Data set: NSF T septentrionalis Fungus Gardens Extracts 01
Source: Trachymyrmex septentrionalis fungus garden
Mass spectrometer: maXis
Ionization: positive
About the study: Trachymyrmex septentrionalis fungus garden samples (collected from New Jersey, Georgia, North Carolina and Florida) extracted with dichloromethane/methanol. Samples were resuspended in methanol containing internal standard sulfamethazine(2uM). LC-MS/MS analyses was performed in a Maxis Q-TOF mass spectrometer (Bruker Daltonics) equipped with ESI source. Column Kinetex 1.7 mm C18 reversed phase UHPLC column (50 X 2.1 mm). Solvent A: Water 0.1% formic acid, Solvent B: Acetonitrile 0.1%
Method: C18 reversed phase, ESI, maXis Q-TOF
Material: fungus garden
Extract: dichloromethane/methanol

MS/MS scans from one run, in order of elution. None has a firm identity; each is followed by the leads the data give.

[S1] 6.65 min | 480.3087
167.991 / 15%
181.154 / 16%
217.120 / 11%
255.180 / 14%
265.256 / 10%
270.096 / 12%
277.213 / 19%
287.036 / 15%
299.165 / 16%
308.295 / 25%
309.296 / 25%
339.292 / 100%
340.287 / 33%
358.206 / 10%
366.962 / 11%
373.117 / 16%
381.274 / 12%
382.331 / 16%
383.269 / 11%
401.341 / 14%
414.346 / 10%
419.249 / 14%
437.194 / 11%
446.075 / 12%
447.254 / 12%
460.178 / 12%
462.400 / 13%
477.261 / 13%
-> Best ion formula, uncertain: C23H47NO7P+.

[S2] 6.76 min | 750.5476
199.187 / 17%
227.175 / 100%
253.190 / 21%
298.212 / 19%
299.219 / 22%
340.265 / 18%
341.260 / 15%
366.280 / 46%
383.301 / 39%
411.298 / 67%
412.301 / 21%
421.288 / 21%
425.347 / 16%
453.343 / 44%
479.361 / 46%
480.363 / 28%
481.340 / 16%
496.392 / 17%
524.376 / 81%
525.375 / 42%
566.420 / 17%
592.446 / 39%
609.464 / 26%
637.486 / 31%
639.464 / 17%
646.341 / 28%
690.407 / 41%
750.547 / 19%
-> C39H72N7O7+; most likely C39H71N7O7 as [M+H]+. No structure assigned. A better scan would help confirm this. Confidence 0.81.
Peak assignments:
- 227.175: C12H23N2O2+
- 253.190: C14H25N2O2+
- 298.212: C15H28N3O3+
- 299.219: C13H27N6O2+
- 340.265: C12H34N7O4+
- 341.260: C22H33N2O+
- 383.301: C20H39N4O3+
- 453.343: C24H45N4O4+
- 480.363: C23H50N3O7+
- 524.376: C22H50N7O7+
- 525.375: C26H49N6O5+
- 592.446: C37H58N3O3+ (loss of C2H14N4O4)
- 637.486: C35H65N4O6+ (loss of C4H7N3O)
- 750.547: precursor

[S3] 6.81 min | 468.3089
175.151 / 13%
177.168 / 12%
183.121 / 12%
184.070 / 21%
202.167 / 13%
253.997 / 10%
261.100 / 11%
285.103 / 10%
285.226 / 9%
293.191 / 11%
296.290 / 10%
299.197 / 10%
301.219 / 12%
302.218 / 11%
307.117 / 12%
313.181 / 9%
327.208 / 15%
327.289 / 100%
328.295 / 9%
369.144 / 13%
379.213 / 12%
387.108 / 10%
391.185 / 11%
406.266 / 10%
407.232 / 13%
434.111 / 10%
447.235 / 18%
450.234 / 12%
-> Best ion formula, uncertain: C22H47NO7P+.

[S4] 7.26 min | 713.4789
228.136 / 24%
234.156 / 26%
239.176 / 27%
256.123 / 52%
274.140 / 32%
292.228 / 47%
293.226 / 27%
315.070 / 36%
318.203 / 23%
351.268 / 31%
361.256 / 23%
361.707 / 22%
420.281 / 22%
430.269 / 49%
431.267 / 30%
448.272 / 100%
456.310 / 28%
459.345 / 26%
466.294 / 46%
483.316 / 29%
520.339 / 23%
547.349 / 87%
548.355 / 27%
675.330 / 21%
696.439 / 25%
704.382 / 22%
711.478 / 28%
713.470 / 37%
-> Best ion formula, uncertain: C35H65N6O9+. Confidence 0.57.
Candidates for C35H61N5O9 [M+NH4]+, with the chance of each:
- Stephensiolide J, CCCCCCCCC=CCCCC(=O)NC1C(=O)NC(CO)C(=O)NC(CO)C(=O)NC(C(C)C)C(=O)NC(C(C)CC)C(=O)OC1C 0.20
- something else 0.80
Peak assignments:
- 234.156: C8H20N5O3+
- 239.176: C13H23N2O2+
- 274.140: C11H20N3O5+
- 292.228: C18H30NO2+
- 293.226: C22H29+
- 315.070: C13H15O9+
- 318.203: C14H28N3O5+
- 351.268: C25H35O+
- 361.256: C15H33N6O4+
- 420.281: C18H38N5O6+
- 431.267: C25H37NO5+•
- 456.310: C25H44O7+•
- 483.316: C24H43N4O6+
- 520.339: C28H46N3O6+ (loss of C7H19N3O3)

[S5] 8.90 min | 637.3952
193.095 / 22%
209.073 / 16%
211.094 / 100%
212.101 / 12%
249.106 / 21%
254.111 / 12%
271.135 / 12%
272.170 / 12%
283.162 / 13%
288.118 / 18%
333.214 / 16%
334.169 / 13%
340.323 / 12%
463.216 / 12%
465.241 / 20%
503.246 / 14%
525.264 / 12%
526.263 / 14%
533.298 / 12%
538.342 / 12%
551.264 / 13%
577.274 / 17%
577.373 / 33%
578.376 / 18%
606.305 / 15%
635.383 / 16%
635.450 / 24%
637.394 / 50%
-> Best ion formula, uncertain: C35H57O10+. A better scan would help confirm this. Some main peaks are unassigned, so the spectrum may be mixed.

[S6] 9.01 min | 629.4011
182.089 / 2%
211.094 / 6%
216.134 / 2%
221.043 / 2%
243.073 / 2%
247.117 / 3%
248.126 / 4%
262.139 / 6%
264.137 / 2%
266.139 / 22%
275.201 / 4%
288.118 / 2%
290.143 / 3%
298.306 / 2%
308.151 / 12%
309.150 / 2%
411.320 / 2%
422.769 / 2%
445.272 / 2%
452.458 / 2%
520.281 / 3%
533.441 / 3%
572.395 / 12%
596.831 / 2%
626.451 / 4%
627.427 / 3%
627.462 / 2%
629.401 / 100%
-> Best ion formula, uncertain: C35H58NaO8+. This ion alone may not settle the call.

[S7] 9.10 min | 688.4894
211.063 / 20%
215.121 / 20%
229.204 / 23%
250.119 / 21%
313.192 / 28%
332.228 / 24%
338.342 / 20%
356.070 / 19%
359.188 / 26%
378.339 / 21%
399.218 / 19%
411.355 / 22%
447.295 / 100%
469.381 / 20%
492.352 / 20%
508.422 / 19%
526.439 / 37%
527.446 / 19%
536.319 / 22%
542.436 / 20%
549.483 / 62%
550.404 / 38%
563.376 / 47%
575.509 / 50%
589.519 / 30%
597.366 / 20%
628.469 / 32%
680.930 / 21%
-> Best ion formula, uncertain: C39H71KNO6+. This ion alone may not settle the call.

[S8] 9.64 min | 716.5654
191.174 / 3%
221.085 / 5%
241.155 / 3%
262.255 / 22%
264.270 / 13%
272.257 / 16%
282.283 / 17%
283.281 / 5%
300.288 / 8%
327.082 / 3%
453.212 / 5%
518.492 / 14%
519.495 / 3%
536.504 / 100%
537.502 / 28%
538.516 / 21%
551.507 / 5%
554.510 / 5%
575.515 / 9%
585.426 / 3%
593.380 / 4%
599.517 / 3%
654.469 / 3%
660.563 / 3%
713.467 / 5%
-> C40H78NO9+; most likely C40H77NO9 as [M+H]+. No structure assigned. A better scan would help confirm this. Confidence 0.73.
Peak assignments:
- 518.492: C34H64NO2+ (loss of C6H14O7)
- 536.504: C34H66NO3+ (loss of C6H12O6)
- 537.502: C38H65O+ (loss of C2H13NO8)

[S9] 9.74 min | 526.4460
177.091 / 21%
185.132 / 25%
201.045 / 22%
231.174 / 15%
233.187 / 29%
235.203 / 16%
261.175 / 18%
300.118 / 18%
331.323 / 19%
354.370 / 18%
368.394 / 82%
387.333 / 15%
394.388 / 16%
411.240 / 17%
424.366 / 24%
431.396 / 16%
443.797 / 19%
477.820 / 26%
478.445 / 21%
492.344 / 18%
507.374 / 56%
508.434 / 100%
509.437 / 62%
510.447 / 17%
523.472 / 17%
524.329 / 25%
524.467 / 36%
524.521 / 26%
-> Best ion formula, uncertain: C31H60NO5+.

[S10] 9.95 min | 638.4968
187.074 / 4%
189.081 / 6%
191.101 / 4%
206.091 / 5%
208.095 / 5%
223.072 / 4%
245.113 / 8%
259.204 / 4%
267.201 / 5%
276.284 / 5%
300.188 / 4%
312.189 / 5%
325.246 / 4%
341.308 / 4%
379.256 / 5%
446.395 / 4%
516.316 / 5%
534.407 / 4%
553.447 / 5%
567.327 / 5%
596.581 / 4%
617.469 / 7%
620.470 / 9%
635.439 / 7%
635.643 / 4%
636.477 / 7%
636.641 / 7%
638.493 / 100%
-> Best ion formula, uncertain: C35H69NNaO7+. This ion alone may not settle the call.

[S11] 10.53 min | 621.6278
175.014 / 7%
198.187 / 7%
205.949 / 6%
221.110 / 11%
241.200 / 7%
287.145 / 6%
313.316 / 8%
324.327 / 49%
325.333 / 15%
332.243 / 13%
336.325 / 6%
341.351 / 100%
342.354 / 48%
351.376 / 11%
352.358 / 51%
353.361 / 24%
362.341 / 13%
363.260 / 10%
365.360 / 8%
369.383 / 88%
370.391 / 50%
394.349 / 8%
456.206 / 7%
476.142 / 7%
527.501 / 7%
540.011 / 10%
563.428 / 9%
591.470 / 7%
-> Candidate ion formulas, none certain: C40H81N2O2+ 0.22. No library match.

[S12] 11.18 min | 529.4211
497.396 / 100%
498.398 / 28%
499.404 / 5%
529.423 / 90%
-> Losses from the precursor: CH4O to 497.396. Candidate ion formulas, none certain: C29H57N2O6+ 0.20. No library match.

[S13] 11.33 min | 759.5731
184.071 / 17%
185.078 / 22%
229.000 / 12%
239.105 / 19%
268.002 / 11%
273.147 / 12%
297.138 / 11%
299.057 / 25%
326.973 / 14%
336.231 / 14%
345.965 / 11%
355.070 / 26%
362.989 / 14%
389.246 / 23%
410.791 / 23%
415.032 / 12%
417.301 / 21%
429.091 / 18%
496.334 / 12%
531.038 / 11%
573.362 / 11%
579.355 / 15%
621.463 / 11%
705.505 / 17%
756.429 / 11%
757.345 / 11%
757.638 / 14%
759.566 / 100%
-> Best ion formula, uncertain: C42H81NO8P+. What was isolated is the M+1 isotope of that ion.

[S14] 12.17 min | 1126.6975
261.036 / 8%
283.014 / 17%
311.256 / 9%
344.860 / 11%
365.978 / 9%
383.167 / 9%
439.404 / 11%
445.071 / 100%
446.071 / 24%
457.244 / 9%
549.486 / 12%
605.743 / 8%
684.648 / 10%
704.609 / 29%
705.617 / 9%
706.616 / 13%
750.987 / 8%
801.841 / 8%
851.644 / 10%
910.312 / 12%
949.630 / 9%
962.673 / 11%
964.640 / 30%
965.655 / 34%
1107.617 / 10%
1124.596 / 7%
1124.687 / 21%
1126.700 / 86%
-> Tentatively MIPC-D (C24), CCCCCCCCCCCCCCCCCCCCCC(O)C(O)C(=O)NC(COP(=O)(O)OC1C(O)C(O)C(O)C(O)C1OC1OC(CO)C(O)C(O)C1O)C(O)C(O)CCCCCCCCCCCCCC or a related isomer (C54H106NO19P, [M+Na]+). This ion alone may not settle the call. Confidence 0.51.
Peak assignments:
- 311.256: C17H36NaO3+
- 383.167: C17H28NaO8+
- 457.244: C23H37O9+
- 684.648: C42H86NO5+
- 705.617: C41H86O6P+
- 706.616: C40H84NO8+
- 851.644: C46H91O13+
- 1126.700: precursor
